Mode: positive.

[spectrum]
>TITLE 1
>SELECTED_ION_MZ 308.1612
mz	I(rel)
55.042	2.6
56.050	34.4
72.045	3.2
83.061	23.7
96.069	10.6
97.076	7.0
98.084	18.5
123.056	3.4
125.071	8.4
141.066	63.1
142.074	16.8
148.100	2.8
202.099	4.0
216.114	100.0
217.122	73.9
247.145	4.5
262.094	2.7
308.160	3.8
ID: Formula candidates: C15H22N3O4+ 0.82. If right, neutral C15H21N3O4, [M+H]+. Under C15H22N3O4+: peaks explained: 247.145 C14H19N2O2+, 216.114 C12H14N3O+, 141.066 C6H9N2O2+, 125.071 C6H9N2O+, 97.076 C5H9N2+, 83.061 C4H7N2+, 56.050 C3H6N+. It comes off at 7.8 min.

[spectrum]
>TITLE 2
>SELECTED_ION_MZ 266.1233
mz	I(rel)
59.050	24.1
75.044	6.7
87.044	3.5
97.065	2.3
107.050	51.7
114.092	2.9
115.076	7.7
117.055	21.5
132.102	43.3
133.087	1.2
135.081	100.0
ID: Low-mass fragments fit 135.081 C9H11O+, 132.102 C6H14NO2+, 117.055 C5H9O3+, 115.076 C6H11O2+, 107.050 C7H7O+, 75.044 C3H7O2+, 59.050 C3H7O+. It comes off at 7.8 min.

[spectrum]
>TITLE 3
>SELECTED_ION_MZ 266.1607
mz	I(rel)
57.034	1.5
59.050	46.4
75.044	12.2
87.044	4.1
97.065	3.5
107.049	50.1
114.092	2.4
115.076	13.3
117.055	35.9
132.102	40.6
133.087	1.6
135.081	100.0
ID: Composition C11H24NO6+; not identified further. This scan alone may not settle the call. (p = 0.96). It comes off at 7.9 min.
Peak formulas, by exact mass: 135.081 C9H11O+; 117.055 C5H9O3+; 115.076 C6H11O2+; 107.049 C7H7O+; 87.044 C4H7O2+; 75.044 C3H7O2+; 59.050 C3H7O+

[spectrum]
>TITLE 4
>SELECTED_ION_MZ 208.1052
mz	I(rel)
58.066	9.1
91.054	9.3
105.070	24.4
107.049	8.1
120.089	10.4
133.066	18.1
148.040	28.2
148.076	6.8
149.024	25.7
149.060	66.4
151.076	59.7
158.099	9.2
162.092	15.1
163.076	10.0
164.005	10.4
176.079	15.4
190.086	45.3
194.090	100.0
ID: Neutral losses: CH4O to 176.079. Low-mass fragments fit 58.066 C3H8N+. It comes off at 7.9 min.

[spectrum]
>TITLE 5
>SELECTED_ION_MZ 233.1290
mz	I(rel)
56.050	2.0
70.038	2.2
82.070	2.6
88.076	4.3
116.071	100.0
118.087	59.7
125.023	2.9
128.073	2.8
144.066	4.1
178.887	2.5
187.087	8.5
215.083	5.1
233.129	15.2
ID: Best ion formula, uncertain: C13H17N2O2+. (p = 0.57). It comes off at 7.9 min.
Peak formulas, by exact mass: 233.129 C13H17N2O2+ (precursor); 187.087 C11H11N2O+; 118.087 C5H12NO2+; 116.071 C5H10NO2+; 88.076 C4H10NO+

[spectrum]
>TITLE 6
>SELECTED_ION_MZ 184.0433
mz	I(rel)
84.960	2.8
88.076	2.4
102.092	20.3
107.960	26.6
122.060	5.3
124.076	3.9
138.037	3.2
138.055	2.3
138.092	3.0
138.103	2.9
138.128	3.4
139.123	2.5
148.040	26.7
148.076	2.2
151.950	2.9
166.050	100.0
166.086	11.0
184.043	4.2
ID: Low-mass fragments fit 122.060 C7H8NO+. It comes off at 8.0 min.

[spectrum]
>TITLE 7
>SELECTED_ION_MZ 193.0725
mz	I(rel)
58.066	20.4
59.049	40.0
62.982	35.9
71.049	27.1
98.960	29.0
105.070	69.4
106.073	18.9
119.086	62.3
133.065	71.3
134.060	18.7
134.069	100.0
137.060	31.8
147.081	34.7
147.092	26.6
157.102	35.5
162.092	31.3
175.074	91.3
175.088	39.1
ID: Low-mass fragments fit 137.060 C8H9O2+, 119.086 C9H11+, 71.049 C4H7O+, 59.049 C3H7O+, 58.066 C3H8N+. It comes off at 8.0 min.

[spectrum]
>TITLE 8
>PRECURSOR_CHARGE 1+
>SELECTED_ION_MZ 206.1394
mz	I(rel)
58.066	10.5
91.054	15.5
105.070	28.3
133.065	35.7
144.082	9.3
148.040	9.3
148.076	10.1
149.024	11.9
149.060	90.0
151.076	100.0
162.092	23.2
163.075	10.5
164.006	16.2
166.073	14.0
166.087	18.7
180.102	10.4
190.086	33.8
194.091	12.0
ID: Low-mass fragments fit 148.076 C9H10NO+, 58.066 C3H8N+. It comes off at 8.0 min.

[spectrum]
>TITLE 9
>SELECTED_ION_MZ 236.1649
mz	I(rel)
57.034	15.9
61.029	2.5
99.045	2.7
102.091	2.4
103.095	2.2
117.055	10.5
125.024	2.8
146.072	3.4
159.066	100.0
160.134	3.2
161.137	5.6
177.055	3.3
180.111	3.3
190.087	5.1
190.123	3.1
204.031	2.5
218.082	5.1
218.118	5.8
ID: Low-mass fragments fit 57.034 C3H5O+. It comes off at 8.0 min.

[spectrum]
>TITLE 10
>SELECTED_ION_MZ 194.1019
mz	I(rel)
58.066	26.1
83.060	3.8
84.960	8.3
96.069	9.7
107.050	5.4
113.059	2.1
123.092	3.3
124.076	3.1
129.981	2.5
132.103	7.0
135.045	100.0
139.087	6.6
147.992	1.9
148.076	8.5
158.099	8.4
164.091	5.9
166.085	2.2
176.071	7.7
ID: Low-mass fragments fit 132.103 C6H14NO2+, 58.066 C3H8N+. It comes off at 8.1 min.

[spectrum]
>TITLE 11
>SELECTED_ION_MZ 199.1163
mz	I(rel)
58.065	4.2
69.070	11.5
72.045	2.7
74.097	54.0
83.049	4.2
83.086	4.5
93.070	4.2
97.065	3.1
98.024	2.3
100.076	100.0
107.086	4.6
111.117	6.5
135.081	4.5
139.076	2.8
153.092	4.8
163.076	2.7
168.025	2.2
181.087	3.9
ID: Low-mass fragments fit 111.117 C8H15+, 100.076 C5H10NO+, 74.097 C4H12N+, 69.070 C5H9+. It comes off at 8.2 min.

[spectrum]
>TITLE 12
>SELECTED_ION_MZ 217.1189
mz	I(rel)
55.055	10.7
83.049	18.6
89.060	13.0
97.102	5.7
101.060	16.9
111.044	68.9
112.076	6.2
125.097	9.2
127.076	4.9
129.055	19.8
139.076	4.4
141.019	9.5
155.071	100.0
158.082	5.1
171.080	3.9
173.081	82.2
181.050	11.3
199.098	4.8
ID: Best ion formula, uncertain: C9H17N2O4+. This scan alone may not settle the call. (p = 0.82). It comes off at 8.2 min.
Peak formulas, by exact mass: 173.081 C8H13O4+; 158.082 C7H12NO3+; 155.071 C8H11O3+; 139.076 C8H11O2+; 129.055 C6H9O3+; 127.076 C7H11O2+; 125.097 C8H13O+; 112.076 C6H10NO+; 111.044 C6H7O2+; 101.060 C5H9O2+; 97.102 C7H13+; 89.060 C4H9O2+; 83.049 C5H7O+; 55.055 C4H7+

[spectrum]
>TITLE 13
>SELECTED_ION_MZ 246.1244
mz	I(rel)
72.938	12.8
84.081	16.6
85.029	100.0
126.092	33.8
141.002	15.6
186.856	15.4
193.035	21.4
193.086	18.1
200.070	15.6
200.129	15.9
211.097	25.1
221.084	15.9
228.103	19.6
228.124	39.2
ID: Low-mass fragments fit 126.092 C7H12NO+, 85.029 C4H5O2+, 84.081 C5H10N+. Often a marker: 84.081 (lysine or pipecolate immonium); isomers are possible. It comes off at 8.2 min.

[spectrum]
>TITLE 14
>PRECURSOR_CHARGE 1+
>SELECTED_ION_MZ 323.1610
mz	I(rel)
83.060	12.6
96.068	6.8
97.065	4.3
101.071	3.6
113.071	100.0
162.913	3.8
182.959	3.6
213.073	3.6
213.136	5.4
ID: Formula candidates: C16H23N2O5+ 0.84. If right, neutral C16H22N2O5, [M+H]+. Under C16H23N2O5+: fragments: 113.071 C5H9N2O+, 97.065 C6H9O+, 83.060 C4H7N2+. It comes off at 8.2 min.

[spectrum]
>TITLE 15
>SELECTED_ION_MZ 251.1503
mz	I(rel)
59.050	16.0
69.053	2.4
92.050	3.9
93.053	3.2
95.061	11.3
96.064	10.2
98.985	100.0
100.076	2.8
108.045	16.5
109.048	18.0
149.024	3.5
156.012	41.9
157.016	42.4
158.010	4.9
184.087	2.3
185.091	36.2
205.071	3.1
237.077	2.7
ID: Composition C11H23O6+; not identified further. This scan alone may not settle the call. Much of the strong signal is not assigned to this ion. It comes off at 8.3 min.

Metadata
Acquired on: Q Exactive
Preparation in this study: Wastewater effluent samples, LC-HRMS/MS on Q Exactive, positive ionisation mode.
Material: wastewater effluent
Method: positive mode LC-MS/MS Q Exactive
Data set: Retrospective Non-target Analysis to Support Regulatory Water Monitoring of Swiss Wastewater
